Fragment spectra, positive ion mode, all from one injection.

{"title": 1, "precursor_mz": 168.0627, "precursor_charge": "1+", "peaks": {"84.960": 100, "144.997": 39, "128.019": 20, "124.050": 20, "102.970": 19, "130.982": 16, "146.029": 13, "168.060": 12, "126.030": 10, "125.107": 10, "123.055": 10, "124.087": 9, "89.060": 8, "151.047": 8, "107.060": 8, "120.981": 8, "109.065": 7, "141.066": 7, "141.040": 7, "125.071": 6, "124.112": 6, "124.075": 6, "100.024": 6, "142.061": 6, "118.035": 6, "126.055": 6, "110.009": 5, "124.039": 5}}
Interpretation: The ion is C6H11NNaO3+. This ion alone may not settle the call. Much of the strong signal is not assigned to this ion. It comes off at 0.4 min.

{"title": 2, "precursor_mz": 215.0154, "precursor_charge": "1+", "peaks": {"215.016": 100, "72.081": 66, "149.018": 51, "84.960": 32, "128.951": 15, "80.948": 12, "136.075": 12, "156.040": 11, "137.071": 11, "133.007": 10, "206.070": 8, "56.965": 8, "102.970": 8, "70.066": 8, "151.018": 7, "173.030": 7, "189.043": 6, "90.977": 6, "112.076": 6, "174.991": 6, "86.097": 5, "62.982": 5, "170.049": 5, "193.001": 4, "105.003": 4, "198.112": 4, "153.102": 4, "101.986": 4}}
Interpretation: No formula scored well. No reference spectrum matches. It comes off at 0.3 min.

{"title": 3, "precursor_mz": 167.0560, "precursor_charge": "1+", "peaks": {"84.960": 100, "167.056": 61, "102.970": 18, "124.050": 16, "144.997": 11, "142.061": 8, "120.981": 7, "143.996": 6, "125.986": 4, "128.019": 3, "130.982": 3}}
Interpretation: Ion C6H7N4O2+, likely [M+H]+ of C6H6N4O2; structure open. Much of the strong signal is not assigned to this ion. It comes off at 0.4 min.

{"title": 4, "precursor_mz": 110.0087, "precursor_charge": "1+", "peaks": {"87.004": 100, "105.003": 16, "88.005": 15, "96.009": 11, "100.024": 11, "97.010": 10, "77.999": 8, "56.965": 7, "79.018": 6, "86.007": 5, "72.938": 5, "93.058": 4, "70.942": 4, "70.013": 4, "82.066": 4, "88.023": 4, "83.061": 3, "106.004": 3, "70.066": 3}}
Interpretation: Reads as magnesium adduct ion (MgC3H4NO2+). It comes off at 0.4 min.

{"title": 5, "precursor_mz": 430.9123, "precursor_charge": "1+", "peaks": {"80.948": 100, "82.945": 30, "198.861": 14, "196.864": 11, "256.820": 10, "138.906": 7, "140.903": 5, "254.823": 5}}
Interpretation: Reads as inorganic or metal-containing ion. It comes off at 0.2 min.

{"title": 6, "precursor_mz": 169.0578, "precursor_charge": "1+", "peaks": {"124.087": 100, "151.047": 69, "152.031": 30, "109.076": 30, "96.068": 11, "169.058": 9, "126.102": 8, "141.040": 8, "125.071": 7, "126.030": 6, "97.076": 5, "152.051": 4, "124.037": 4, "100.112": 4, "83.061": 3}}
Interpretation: The ion is C5H10N2NaO3+. It comes off at 0.3 min.

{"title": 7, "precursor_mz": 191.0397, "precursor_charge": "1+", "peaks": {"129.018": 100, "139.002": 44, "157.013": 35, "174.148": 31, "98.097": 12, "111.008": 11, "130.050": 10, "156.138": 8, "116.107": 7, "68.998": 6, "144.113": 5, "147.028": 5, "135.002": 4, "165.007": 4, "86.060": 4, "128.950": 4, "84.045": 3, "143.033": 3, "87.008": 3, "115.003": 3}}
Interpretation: No formula scored well. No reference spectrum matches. It comes off at 0.3 min.

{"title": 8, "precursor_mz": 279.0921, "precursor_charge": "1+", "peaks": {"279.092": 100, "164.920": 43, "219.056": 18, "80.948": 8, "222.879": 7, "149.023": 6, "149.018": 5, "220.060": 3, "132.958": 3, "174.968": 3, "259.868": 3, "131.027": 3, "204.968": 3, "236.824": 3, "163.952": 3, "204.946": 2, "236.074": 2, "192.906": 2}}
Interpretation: Ion formula probably C18H16OP+. This scan alone may not settle the call. It comes off at 0.4 min.

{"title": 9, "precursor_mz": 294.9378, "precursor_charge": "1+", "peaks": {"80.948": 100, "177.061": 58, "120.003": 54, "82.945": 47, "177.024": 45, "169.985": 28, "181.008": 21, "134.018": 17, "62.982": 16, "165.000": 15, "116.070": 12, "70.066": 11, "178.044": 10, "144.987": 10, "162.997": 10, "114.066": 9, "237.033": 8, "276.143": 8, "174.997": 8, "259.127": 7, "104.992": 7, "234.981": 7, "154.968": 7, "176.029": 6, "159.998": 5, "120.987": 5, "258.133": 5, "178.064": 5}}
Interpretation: Reads as inorganic or metal-containing ion. This scan alone may not settle the call. It comes off at 0.2 min.

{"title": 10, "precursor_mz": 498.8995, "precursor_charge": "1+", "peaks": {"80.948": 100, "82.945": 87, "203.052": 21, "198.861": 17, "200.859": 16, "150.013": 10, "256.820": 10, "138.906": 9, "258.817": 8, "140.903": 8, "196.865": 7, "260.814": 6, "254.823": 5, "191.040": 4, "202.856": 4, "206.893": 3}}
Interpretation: Reads as inorganic or metal-containing ion. It comes off at 0.3 min.

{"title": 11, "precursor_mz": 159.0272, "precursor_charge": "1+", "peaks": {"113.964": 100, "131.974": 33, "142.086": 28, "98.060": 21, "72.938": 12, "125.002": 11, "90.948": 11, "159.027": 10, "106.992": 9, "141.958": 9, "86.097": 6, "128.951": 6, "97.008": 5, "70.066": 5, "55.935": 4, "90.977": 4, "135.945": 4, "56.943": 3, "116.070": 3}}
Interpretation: Reads as inorganic or metal-containing ion. This scan alone may not settle the call. It comes off at 0.3 min.

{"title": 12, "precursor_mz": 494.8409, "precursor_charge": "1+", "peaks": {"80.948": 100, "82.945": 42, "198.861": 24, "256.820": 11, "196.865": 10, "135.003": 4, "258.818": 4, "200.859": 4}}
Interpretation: Reads as inorganic or metal-containing ion. It comes off at 0.3 min.

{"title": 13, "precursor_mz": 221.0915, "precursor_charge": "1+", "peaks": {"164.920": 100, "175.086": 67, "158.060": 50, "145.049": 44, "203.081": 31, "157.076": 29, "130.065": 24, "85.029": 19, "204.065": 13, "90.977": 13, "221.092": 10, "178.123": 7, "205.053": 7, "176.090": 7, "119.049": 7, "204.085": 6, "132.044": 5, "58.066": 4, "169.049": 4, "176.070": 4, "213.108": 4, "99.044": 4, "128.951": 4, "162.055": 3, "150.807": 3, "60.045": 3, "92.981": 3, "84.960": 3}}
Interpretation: Ion C11H13N2O3+, likely [M+H]+ of C11H12N2O3; structure open. It comes off at 0.4 min.
Peaks: 58.066 C3H8N+ | 85.029 C4H5O2+ | 119.049 C8H7O+ | 130.065 C9H8N+ (loss of C2H5NO3) | 132.044 C8H6NO+ (loss of C3H7NO2) | 157.076 C10H9N2+ (loss of CH2O2 + H2O) | 158.060 C10H8NO+ (loss of CH5NO2) | 175.086 C10H11N2O+ (loss of CH2O2) | 203.081 C11H11N2O2+ (loss of H2O) | 204.065 C11H10NO3+ (loss of NH3) | 221.092 precursor
Candidates for C11H12N2O3 [M+H]+, with the chance of each: 0.27 Oxindolylalanine, NC(CC1C(=O)Nc2ccccc21)C(=O)O | 0.06 2-amino-3-(3-hydroxyindol-3-yl)propanoic acid, NC(CC1(O)C=Nc2ccccc21)C(=O)O | 0.05 O=CC1CC2(O)c3ccccc3NC2(O)N1 | 0.04 O=C(O)C1CC2(O)c3ccccc3NC2N1 | 0.58 not listed

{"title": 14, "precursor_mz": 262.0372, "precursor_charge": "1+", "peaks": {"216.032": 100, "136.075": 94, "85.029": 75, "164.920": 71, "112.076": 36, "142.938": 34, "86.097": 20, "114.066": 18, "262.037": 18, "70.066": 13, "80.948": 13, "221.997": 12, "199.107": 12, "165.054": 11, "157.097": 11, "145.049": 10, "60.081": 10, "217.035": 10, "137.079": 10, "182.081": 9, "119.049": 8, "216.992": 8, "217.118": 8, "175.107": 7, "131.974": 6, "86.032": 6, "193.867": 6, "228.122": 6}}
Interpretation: Tentatively tyrosine O-sulfate, NC(Cc1ccc(OS(=O)(=O)O)cc1)C(=O)O (C9H11NO6S, [M+H]+). Likely class: Carboxylic acids and derivatives. It comes off at 0.4 min.
Peaks: 70.066 C4H8N+ | 85.029 C4H5O2+ | 112.076 C6H10NO+ | 119.049 C8H7O+ | 131.974 C3H2NO3S+ | 136.075 C8H10NO+ | 145.049 C6H9O4+ | 165.054 C9H9O3+ (loss of H3NO3S) | 182.081 C9H12NO3+ (loss of SO3) | 216.032 C8H10NO4S+ (loss of CH2O2) | 262.037 precursor
Candidates for C9H11NO6S [M+H]+, with the chance of each: 0.61 tyrosine O-sulfate, NC(Cc1ccc(OS(=O)(=O)O)cc1)C(=O)O | 0.08 N-sulfotyrosine, O=C(O)C(Cc1ccc(O)cc1)NS(=O)(=O)O | 0.31 not listed

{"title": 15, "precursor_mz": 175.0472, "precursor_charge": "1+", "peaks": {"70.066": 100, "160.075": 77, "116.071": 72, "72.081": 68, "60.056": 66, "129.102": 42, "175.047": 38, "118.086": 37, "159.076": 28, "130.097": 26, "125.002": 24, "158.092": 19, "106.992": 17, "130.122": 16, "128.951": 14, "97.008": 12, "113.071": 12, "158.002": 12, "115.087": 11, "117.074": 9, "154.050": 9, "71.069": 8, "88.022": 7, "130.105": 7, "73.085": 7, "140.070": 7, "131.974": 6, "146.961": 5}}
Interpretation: The ion is C7H8N2NaO2+. This ion alone may not settle the call. Much of the strong signal is not assigned to this ion. It comes off at 0.4 min.

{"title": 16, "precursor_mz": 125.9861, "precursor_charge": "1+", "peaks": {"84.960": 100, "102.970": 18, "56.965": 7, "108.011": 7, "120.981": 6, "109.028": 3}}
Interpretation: Reads as calcium adduct ion (CaC3H4NO2+). It comes off at 0.3 min.

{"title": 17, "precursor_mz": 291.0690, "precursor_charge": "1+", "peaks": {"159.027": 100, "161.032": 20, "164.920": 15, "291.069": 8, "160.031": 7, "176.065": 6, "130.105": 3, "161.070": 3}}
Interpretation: Likely Inosine, O=c1nc[nH]c2c1ncn2C1OC(CO)C(O)C1O (C10H12N4O5, [M+Na]+). It comes off at 0.4 min.
Peaks: 159.027 C5H4N4NaO+ | 291.069 precursor
Candidates for C10H12N4O5 [M+Na]+, with the chance of each: 0.80 Inosine, O=c1nc[nH]c2c1ncn2C1OC(CO)C(O)C1O | 0.03 Allopurinol riboside, OCC1OC(n2ncc3c(O)ncnc32)C(O)C1O | 0.17 not listed

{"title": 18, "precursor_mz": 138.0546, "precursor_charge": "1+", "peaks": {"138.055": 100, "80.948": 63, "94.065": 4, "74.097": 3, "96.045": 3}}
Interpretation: The ion is C7H8NO2+. This scan alone may not settle the call. It comes off at 0.3 min.

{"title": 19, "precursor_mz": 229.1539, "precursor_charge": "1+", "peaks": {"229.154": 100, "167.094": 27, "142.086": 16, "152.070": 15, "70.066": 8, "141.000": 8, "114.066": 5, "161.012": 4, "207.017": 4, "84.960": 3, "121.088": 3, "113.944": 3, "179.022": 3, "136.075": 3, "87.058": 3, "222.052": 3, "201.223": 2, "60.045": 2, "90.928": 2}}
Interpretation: Ion formula probably C11H21N2O3+. This scan alone may not settle the call. It comes off at 0.4 min.
Peaks: 60.045 C2H6NO+ | 70.066 C4H8N+ | 121.088 C8H11N+• | 136.075 C8H10NO+ (loss of C3H11NO2) | 142.086 C7H12NO2+ (loss of C4H9NO) | 152.070 C8H10NO2+ (loss of C3H11NO) | 167.094 C9H13NO2+• | 229.154 precursor

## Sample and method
Source: Homo sapiens
MS platform: Q Exactive
Study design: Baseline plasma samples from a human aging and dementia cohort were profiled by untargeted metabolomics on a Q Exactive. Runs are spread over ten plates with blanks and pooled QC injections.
Material: blood plasma
Title: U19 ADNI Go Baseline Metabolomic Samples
Tags: plasma
